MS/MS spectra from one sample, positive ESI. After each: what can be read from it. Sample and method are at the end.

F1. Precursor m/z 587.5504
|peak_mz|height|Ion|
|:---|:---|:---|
|67.0546|32||
|81.0701|38||
|82.0653|52|C5H8N+|
|95.0857|31||
|252.2688|74|C17H34N+|
|264.2688|999|C18H34N+|
|265.2722|101||
|282.2794|108|C18H36NO+|
|570.5248|41|C36H69NNaO2+ (loss of NH3)|
|587.5490|169|C36H72N2NaO2+ (precursor)|
-> [M+Na]+ of C36H72N2O2; a weak lead is N-[2-(hexadecanoylamino)ethyl]octadecanamide, CCCCCCCCCCCCCCCCCC(=O)NCCNC(=O)CCCCCCCCCCCCCCC or something close to it. This ion alone may not settle the call. Confidence 0.66. RT = 421 s

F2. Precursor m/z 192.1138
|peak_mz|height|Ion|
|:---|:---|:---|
|69.9927|151||
|83.0606|131|C4H7N2+|
|109.0763|302|C6H9N2+ (loss of C4H5NO)|
|110.0715|196|C5H8N3+ (loss of C5H6O)|
|111.0555|139|C5H7N2O+ (loss of C5H7N)|
|124.0877|197|C6H10N3+ (loss of C4H4O)|
|133.0764|140|C8H9N2+ (loss of C2H5NO)|
|134.0718|166|C7H8N3+ (loss of C3H6O)|
|135.0445|351||
|148.0874|143|C8H10N3+ (loss of C2H4O)|
|149.0825|154||
|150.0668|165|C7H8N3O+ (loss of C3H6)|
|150.0780|162||
|150.1029|470|C8H12N3+ (loss of C2H2O)|
|151.0871|377|C8H11N2O+ (loss of C2H3N)|
|151.0981|610||
|152.0822|628|C7H10N3O+ (loss of C3H4)|
|152.1184|186||
|175.0871|234|C10H11N2O+ (loss of NH3)|
|175.0984|146||
|176.0823|295|C9H10N3O+ (loss of CH4)|
|192.1137|999|C10H14N3O+ (precursor)|
-> Tentative composition C10H14N3O+. This spectrum alone may not be enough to confirm it. Confidence 0.70. RT = 422 s

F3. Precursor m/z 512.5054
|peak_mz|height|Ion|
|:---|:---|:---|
|55.0547|69|C4H7+|
|57.0704|80|C4H9+|
|60.0449|410|C2H6NO+|
|67.0546|136|C5H7+|
|69.0702|115|C5H9+|
|70.0655|119|C4H8N+|
|81.0701|217|C6H9+|
|83.0857|121|C6H11+|
|95.0857|261|C7H11+|
|97.1014|87|C7H13+|
|109.1015|134|C8H13+|
|228.2325|114|C14H30NO+|
|238.2532|363|C16H32N+|
|239.2567|62||
|256.2638|999|C16H34NO+|
|257.2672|166||
|266.2845|107|C18H36N+|
|274.2743|98|C16H36NO2+|
|284.2952|153|C18H38NO+|
|476.4829|67|C32H62NO+ (loss of 2 H2O)|
|494.4937|864|C32H64NO2+ (loss of H2O)|
|495.4971|357||
-> A weak lead: Cer 32:0;O2, C32H65NO3, [M+H]+. Confidence 0.51. RT = 428 s

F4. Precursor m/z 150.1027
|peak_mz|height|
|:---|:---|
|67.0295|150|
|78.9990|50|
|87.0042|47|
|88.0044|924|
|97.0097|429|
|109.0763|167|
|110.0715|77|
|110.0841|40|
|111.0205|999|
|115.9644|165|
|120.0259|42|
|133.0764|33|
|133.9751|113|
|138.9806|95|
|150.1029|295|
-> Tentative composition C8H12N3+. This spectrum alone may not be enough to confirm it. Some main peaks are unassigned, so the spectrum may be mixed. RT = 428 s

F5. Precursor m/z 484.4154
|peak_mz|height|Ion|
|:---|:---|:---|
|58.0293|68|C2H4NO+|
|60.0449|37||
|67.0546|72|C5H7+|
|70.0655|111|C4H8N+|
|84.0810|999|C5H10N+|
|85.0843|49||
|86.0602|104|C4H8NO+|
|95.0857|54|C7H11+|
|109.1015|40|C8H13+|
|112.1124|59|C7H14N+|
|121.1014|32||
|123.1172|33||
|191.1801|39||
|215.1798|30||
|229.1953|37||
|426.3735|132|C29H48NO+ (loss of C3H6O)|
|427.3770|55||
|484.4154|237|C32H54NO2+ (precursor)|
-> Tentatively CC(=O)OC1CCC2(C)C3=C(CCC2C1(C)C)C1(C)CCC(C(C)CCC2NC2(C)C)C1(C)CC3 (C32H53NO2, [M+H]+). Confidence 0.55. RT = 430 s.
Candidates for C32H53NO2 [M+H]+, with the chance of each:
- CC(=O)OC1CCC2(C)C3=C(CCC2C1(C)C)C1(C)CCC(C(C)CCC2NC2(C)C)C1(C)CC3: 55%
- none of these: 45%

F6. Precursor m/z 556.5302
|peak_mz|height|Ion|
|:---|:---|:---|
|57.0704|101|C4H9+|
|60.0449|999|C2H6NO+|
|67.0546|71|C5H7+|
|71.0859|95|C5H11+|
|81.0701|108|C6H9+|
|83.0857|83|C6H11+|
|95.0856|149|C7H11+|
|109.1014|69|C8H13+|
|256.2637|166|C16H34NO+|
|264.2688|394|C18H34N+|
|265.2529|82|C18H33O+|
|265.2722|132||
|282.2794|474|C18H36NO+|
|283.2829|91||
|284.2955|100|C18H38NO+|
|300.2900|313|C18H38NO2+|
|301.2934|71||
|318.3005|119|C18H40NO3+|
|520.5108|87|C34H66NO2+ (loss of 2 H2O)|
|538.5214|500|C34H68NO3+ (loss of H2O)|
|539.5248|225||
|556.5295|67|C34H70NO4+ (precursor)|
-> Likely the lipid Cer 34:0;O3 (C34H69NO4, [M+H]+). Confidence 0.71. RT = 432 s

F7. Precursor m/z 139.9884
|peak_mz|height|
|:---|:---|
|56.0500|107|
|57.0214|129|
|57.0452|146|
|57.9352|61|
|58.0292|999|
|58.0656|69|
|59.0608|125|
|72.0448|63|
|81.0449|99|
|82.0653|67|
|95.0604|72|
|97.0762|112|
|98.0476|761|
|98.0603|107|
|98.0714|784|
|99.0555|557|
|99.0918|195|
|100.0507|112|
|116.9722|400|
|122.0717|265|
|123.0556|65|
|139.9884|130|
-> Not annotated. RT = 432 s

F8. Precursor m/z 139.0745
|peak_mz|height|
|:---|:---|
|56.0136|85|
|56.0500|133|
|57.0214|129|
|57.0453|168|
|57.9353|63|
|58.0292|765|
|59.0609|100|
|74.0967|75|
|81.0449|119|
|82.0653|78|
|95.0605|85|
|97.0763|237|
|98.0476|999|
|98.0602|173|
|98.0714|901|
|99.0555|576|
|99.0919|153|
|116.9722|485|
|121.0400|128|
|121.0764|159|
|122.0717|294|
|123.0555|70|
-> Small ions: 123.0555 C6H7N2O+, 122.0717 C6H8N3+, 99.0555 C4H7N2O+, 98.0714 C4H8N3+, 98.0602 C5H8NO+, 97.0763 C5H9N2+, 95.0605 C5H7N2+, 82.0653 C5H8N+, 81.0449 C4H5N2+, 74.0967 C4H12N+, 59.0609 C2H7N2+. RT = 432 s

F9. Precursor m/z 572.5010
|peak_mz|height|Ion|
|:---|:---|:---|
|60.0449|149|C2H6NO+|
|69.0703|21|C5H9+|
|81.0700|23|C6H9+|
|83.0858|22|C6H11+|
|86.0602|14|C4H8NO+|
|95.0857|41|C7H11+|
|97.1012|24|C7H13+|
|109.1016|23|C8H13+|
|250.2532|13|C17H32N+|
|252.2689|38|C17H34N+|
|264.2688|132|C18H34N+|
|265.2723|116||
|266.2749|25||
|282.2793|110|C18H36NO+|
|283.2828|35||
|285.2979|23||
|292.3002|14|C20H38N+|
|300.2897|27|C18H38NO2+|
|316.2851|21|C18H38NO3+|
|532.4708|13|C32H63NNaO3+ (loss of C3H4)|
|554.5118|45||
|572.5018|999|C35H67NNaO3+ (precursor)|
-> Likely the lipid Cer 35:2;O2 (C35H67NO3, [M+Na]+). This ion alone may not settle the call. Confidence 0.85. RT = 434 s

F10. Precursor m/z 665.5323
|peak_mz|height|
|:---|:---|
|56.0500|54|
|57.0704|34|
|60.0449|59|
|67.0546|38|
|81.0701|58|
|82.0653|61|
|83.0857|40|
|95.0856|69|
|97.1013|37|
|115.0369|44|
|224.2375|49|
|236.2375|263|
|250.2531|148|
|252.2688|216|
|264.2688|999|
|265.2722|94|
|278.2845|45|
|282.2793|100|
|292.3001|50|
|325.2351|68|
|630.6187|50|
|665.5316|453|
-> Tentative composition C38H74NaO7+. A better scan would help confirm this. Some main peaks are unassigned, so the spectrum may be mixed. RT = 435 s

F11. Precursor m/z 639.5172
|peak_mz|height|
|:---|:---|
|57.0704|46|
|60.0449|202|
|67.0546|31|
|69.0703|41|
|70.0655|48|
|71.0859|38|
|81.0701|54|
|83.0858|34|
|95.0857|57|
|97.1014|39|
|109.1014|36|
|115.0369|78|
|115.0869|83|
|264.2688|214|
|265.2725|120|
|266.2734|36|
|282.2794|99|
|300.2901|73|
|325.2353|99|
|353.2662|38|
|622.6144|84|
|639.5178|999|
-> Small ions: 115.0869 C5H11N2O+, 109.1014 C8H13+, 97.1014 C7H13+, 95.0857 C7H11+, 83.0858 C6H11+, 81.0701 C6H9+, 71.0859 C5H11+, 70.0655 C4H8N+, 69.0703 C5H9+, 67.0546 C5H7+, 60.0449 C2H6NO+, 57.0704 C4H9+. Commonly read as 70.0655 (proline immonium), though other structures fit. RT = 435 s

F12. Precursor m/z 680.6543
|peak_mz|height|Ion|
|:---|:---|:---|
|56.0500|33||
|60.0449|41|C2H6NO+|
|81.0701|30||
|82.0653|54|C5H8N+|
|95.0856|38||
|184.0739|69||
|238.2530|167|C16H32N+|
|250.2531|999|C17H32N+|
|251.2565|177||
|264.2687|117|C18H34N+|
|265.2722|34||
|268.2636|116|C17H34NO+|
-> Tentative composition C43H86NO4+. Confidence 0.80. RT = 437 s

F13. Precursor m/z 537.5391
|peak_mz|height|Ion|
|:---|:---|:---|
|60.0449|37||
|81.0701|32||
|264.2688|122|C18H34N+|
|265.2723|30||
|278.2845|72|C19H36N+|
|281.2954|306|C18H37N2+|
|282.2795|999|C18H36NO+|
|283.2829|206||
|299.3059|217|C18H39N2O+|
|300.3091|40||
|520.5108|65|C34H66NO2+ (loss of NH3)|
|537.5383|34|C34H69N2O2+ (precursor)|
-> [M+H]+ of C34H68N2O2; a weak lead is N-[2-(hexadecanoylamino)ethyl]hexadecanamide, CCCCCCCCCCCCCCCC(=O)NCCNC(=O)CCCCCCCCCCCCCCC or something close to it. Confidence 0.61. RT = 439 s.
Candidates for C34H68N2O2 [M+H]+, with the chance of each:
- N-[2-(hexadecanoylamino)ethyl]hexadecanamide, CCCCCCCCCCCCCCCC(=O)NCCNC(=O)CCCCCCCCCCCCCCC: 61%
- none of these: 39%

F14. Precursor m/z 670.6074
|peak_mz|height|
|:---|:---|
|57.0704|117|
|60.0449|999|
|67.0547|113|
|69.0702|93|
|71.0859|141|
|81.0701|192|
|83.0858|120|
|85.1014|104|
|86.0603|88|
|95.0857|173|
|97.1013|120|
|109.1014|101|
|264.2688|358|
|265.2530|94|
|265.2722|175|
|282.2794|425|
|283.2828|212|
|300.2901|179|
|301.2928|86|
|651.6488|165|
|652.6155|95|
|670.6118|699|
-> Small ions: 109.1014 C8H13+, 97.1013 C7H13+, 95.0857 C7H11+, 86.0603 C4H8NO+, 85.1014 C6H13+, 83.0858 C6H11+, 81.0701 C6H9+, 71.0859 C5H11+, 69.0702 C5H9+, 67.0547 C5H7+, 60.0449 C2H6NO+, 57.0704 C4H9+. RT = 439 s

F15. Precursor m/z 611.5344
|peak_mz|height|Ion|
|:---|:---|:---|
|57.0704|95|C4H9+|
|60.0449|280|C2H6NO+|
|67.0546|86|C5H7+|
|69.0703|93|C5H9+|
|70.0655|505|C4H8N+|
|81.0701|150|C6H9+|
|83.0857|112|C6H11+|
|95.0856|158|C7H11+|
|97.1014|100|C7H13+|
|109.1015|83|C8H13+|
|115.0869|999|C5H11N2O+|
|116.0709|96|C5H10NO2+|
|236.2372|91|C16H30N+|
|238.2533|160|C16H32N+|
|256.2638|211|C16H34NO+|
|264.2688|283|C18H34N+|
|265.2722|91||
|282.2796|140|C18H36NO+|
|351.3011|110|C21H39N2O2+|
|354.3738|121|C23H48NO+|
|592.6036|151||
|593.6067|160||
-> [M+H]+ of C36H70N2O5; a weak lead is 5-amino-2-(9-tridecanoyloxyoctadecanoylamino)pentanoic acid, CCCCCCCCCCCCC(=O)OC(CCCCCCCCC)CCCCCCCC(=O)NC(CCCN)C(=O)O or something close to it. Likely class: Carboxylic acids and derivatives. Confidence 0.51. RT = 439 s

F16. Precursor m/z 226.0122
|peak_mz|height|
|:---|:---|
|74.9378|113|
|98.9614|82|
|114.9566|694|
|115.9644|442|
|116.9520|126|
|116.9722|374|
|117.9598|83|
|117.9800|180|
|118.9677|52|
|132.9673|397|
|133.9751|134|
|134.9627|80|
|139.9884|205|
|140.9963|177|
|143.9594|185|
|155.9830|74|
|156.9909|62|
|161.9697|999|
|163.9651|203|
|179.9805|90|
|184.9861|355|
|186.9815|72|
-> Reads as inorganic or metal-containing ion. Confidence 0.80. RT = 440 s

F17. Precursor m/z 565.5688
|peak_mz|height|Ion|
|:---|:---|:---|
|57.0704|32||
|60.0449|56|C2H6NO+|
|81.0701|41|C6H9+|
|83.0857|31||
|95.0856|41|C7H11+|
|264.2688|140|C18H34N+|
|281.2953|217|C18H37N2+|
|282.2794|999|C18H36NO+|
|283.2828|189||
|292.3001|30||
|299.3058|160|C18H39N2O+|
|300.2901|65|C18H38NO2+|
|300.3092|33||
|309.3266|202|C20H41N2+|
|310.3108|746|C20H40NO+|
|311.3141|167||
|327.3372|151|C20H43N2O+|
|565.5679|52|C36H73N2O2+ (precursor)|
-> [M+H]+ of C36H72N2O2; probably N-[2-(hexadecanoylamino)ethyl]octadecanamide, CCCCCCCCCCCCCCCCCC(=O)NCCNC(=O)CCCCCCCCCCCCCCC or a near isomer. Confidence 0.72. RT = 440 s.
Candidates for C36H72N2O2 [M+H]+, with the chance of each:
- N-[2-(hexadecanoylamino)ethyl]octadecanamide, CCCCCCCCCCCCCCCCCC(=O)NCCNC(=O)CCCCCCCCCCCCCCC: 72%
- none of these: 28%

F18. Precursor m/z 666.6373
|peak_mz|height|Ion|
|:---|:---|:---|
|56.0500|54|C3H6N+|
|57.0704|43|C4H9+|
|60.0449|184|C2H6NO+|
|67.0546|52|C5H7+|
|69.0702|44|C5H9+|
|81.0701|69|C6H9+|
|82.0653|64|C5H8N+|
|83.0858|51|C6H11+|
|95.0857|82|C7H11+|
|109.1015|42|C8H13+|
|224.2375|53|C15H30N+|
|236.2375|272|C16H30N+|
|237.2409|45||
|250.2532|95|C17H32N+|
|252.2688|231|C17H34N+|
|253.2722|41||
|264.2689|999|C18H34N+|
|265.2723|186||
|282.2794|147|C18H36NO+|
|292.3002|60|C20H38N+|
|630.6185|42|C42H80NO2+ (loss of 2 H2O)|
|650.6445|46||
-> Tentative composition C42H84NO4+. A better scan would help confirm this. Confidence 0.59. RT = 440 s

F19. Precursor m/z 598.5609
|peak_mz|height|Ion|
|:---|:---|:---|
|61.0111|743|C2H5S+|
|67.0546|272|C5H7+|
|69.0703|162|C5H9+|
|70.0655|266|C4H8N+|
|81.0701|419|C6H9+|
|83.0857|241|C6H11+|
|90.0373|120|C3H8NS+|
|95.0857|479|C7H11+|
|97.1014|214|C7H13+|
|109.1015|279|C8H13+|
|115.0869|118||
|123.1172|143|C9H15+|
|238.2530|133|C16H32N+|
|266.2845|764|C18H36N+|
|267.2879|179||
|286.2565|178|C17H36NS+|
|297.2614|370|C19H37S+|
|314.2879|999|C19H40NS+|
|315.2718|216|C19H39OS+|
|315.2912|215||
|332.2985|275|C19H42NOS+|
|580.5493|245|C37H74NOS+ (loss of H2O)|
-> Tentative composition C37H76NO2S+. Confidence 0.62. RT = 441 s

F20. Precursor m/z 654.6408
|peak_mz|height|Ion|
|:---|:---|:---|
|57.0704|121|C4H9+|
|60.0449|999|C2H6NO+|
|67.0546|91|C5H7+|
|69.0703|76|C5H9+|
|71.0859|119|C5H11+|
|81.0701|153|C6H9+|
|83.0857|95|C6H11+|
|85.1013|72|C6H13+|
|95.0857|168|C7H11+|
|97.1013|90|C7H13+|
|109.1015|86|C8H13+|
|252.2691|70|C17H34N+|
|264.2689|446|C18H34N+|
|265.2531|102|C18H33O+|
|265.2725|116||
|282.2794|518|C18H36NO+|
|283.2831|74||
|300.2900|313|C18H38NO2+|
|318.3006|111|C18H40NO3+|
|354.3734|122|C23H48NO+|
|636.6298|324|C41H82NO3+ (loss of H2O)|
|637.6335|165||
-> A weak lead: Cer 41:0;O3, C41H83NO4, [M+H]+. Confidence 0.58. RT = 442 s

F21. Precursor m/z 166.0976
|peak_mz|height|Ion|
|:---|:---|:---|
|83.0606|74|C4H7N2+ (loss of C4H5NO)|
|120.0812|56||
|124.0874|999|C6H10N3+ (loss of C2H2O)|
|125.0715|109|C6H9N2O+ (loss of C2H3N)|
|125.0826|342||
|125.0904|109||
|126.0666|90|C5H8N3O+ (loss of C3H4)|
|148.0874|40||
|149.0713|62|C8H9N2O+ (loss of NH3)|
|150.0666|39||
|166.0979|248|C8H12N3O+ (precursor)|
-> Ion C8H12N3O+, likely [M+H]+ of C8H11N3O; structure open. Confidence 0.88. RT = 442 s.
Candidates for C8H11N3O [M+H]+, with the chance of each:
- N-(2,5-dimethylpyrimidin-4-yl)acetamide, CC(=O)Nc1nc(C)ncc1C (in silico): 9%
- CC(=O)Nc1cnc(C)nc1C (in silico): 4%
- CC(=O)Nc1nc(C)cnc1C (in silico): 4%
- none of these: 83%

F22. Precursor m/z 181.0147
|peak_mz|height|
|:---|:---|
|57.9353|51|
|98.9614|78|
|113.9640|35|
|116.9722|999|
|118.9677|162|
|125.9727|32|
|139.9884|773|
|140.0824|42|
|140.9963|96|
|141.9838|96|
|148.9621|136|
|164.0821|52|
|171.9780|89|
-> Reads as inorganic or metal-containing ion. Confidence 0.80. RT = 442 s

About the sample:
Source: Mus musculus
MS platform: Q Exactive
Study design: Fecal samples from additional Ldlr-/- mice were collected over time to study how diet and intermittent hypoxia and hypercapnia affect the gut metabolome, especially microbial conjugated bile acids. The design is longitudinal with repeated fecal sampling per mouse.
Material: feces
Study: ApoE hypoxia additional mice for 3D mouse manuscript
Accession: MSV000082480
